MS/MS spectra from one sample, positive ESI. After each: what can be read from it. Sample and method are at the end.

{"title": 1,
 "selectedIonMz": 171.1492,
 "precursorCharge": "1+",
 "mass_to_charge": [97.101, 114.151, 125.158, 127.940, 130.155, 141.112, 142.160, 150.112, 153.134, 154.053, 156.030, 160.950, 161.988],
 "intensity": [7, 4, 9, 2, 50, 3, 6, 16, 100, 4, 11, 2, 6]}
Ion formula probably C9H19N2O+. This scan alone may not settle the call. Much of the strong signal is not assigned to this ion. RT = 25.6 min Collision energy 35.

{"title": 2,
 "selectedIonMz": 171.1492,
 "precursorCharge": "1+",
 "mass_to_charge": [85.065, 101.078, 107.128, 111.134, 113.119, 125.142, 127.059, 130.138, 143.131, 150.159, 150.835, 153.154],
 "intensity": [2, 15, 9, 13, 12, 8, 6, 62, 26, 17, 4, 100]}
Ion formula probably C9H19N2O+. This scan alone may not settle the call. Much of the strong signal is not assigned to this ion. RT = 25.7 min Collision energy 35.

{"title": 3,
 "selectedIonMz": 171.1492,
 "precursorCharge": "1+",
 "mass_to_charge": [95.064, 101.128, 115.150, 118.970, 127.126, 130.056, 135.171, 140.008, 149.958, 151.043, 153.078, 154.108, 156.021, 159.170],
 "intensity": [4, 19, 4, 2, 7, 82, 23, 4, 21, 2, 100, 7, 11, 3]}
Ion formula probably C9H19N2O+. This scan alone may not settle the call. Much of the strong signal is not assigned to this ion. RT = 25.7 min Collision energy 35.

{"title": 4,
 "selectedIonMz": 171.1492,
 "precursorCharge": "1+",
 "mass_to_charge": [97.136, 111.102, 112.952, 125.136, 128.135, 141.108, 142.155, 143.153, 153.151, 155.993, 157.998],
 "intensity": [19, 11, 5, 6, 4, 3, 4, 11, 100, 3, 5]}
Ion formula probably C9H19N2O+. This scan alone may not settle the call. Much of the strong signal is not assigned to this ion. RT = 25.7 min Collision energy 35.

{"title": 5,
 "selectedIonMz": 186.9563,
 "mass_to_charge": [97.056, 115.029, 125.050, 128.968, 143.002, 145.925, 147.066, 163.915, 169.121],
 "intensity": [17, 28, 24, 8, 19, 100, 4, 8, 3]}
Reads as inorganic or metal-containing ion. This scan alone may not settle the call. RT = 25.8 min Collision energy 35.

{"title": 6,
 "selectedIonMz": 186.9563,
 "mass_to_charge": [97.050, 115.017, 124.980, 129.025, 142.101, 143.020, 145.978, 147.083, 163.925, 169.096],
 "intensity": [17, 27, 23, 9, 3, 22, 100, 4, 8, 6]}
Reads as inorganic or metal-containing ion. This scan alone may not settle the call. RT = 25.9 min Collision energy 35.

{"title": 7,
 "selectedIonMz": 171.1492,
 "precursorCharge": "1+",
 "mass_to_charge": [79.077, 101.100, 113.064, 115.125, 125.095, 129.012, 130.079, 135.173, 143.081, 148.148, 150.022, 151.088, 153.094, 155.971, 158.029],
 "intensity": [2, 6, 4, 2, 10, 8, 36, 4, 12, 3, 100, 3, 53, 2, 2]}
Ion formula probably C9H19N2O+. This scan alone may not settle the call. Much of the strong signal is not assigned to this ion. RT = 25.9 min Collision energy 35.

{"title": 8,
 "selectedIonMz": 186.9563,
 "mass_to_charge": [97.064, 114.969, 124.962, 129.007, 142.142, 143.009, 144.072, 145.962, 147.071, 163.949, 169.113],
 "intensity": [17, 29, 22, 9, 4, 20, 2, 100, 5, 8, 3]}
Reads as inorganic or metal-containing ion. This scan alone may not settle the call. RT = 25.9 min Collision energy 35.

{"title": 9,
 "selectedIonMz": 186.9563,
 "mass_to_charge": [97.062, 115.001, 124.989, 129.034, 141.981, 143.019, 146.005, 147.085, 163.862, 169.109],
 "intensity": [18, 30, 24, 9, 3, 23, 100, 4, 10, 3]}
Reads as inorganic or metal-containing ion. This scan alone may not settle the call. RT = 25.9 min Collision energy 35.

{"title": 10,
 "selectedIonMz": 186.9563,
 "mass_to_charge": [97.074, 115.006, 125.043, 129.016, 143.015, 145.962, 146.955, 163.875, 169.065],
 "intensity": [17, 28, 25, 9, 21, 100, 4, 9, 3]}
Reads as inorganic or metal-containing ion. This scan alone may not settle the call. RT = 26.0 min Collision energy 35.

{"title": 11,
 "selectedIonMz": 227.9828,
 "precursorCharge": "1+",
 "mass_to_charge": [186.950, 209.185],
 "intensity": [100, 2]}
Reads as inorganic or metal-containing ion. RT = 26.0 min Collision energy 35.

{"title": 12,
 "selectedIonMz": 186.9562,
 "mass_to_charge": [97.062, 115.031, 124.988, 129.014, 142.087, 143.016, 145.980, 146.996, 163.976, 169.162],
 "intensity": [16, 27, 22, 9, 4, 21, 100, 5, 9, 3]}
Reads as inorganic or metal-containing ion. This scan alone may not settle the call. RT = 26.1 min Collision energy 35.

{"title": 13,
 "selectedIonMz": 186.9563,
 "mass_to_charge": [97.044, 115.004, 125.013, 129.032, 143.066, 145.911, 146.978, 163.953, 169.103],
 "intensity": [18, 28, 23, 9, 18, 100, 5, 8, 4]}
Reads as inorganic or metal-containing ion. This scan alone may not settle the call. RT = 26.1 min Collision energy 35.

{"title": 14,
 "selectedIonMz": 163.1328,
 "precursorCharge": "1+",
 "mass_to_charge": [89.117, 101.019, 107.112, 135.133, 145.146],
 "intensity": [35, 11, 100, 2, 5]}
Ion formula probably C8H19O3+. Much of the strong signal is not assigned to this ion. RT = 26.1 min Collision energy 35.

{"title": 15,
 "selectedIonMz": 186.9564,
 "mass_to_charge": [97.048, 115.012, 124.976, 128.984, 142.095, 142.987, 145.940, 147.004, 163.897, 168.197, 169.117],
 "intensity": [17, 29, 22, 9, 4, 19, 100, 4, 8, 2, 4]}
Reads as inorganic or metal-containing ion. This scan alone may not settle the call. RT = 26.1 min Collision energy 35.

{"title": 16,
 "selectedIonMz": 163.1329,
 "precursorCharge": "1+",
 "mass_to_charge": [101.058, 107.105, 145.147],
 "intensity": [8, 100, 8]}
Ion formula probably C8H19O3+. This scan alone may not settle the call. RT = 26.2 min Collision energy 35.

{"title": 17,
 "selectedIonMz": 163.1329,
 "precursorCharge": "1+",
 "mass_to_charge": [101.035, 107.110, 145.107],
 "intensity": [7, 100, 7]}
Ion formula probably C8H19O3+. This scan alone may not settle the call. Much of the strong signal is not assigned to this ion. RT = 26.2 min Collision energy 35.

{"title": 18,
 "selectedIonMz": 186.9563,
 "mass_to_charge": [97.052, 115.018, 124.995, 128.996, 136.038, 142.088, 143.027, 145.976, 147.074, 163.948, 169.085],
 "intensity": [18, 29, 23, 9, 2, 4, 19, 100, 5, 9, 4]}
Reads as inorganic or metal-containing ion. This scan alone may not settle the call. RT = 26.4 min Collision energy 35.

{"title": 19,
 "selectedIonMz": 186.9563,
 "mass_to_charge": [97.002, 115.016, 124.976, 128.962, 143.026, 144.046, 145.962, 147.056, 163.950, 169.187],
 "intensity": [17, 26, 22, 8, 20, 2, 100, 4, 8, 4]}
Reads as inorganic or metal-containing ion. This scan alone may not settle the call. RT = 26.4 min Collision energy 35.

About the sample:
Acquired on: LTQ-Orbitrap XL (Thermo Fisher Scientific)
Sample: blank or medium control
Project: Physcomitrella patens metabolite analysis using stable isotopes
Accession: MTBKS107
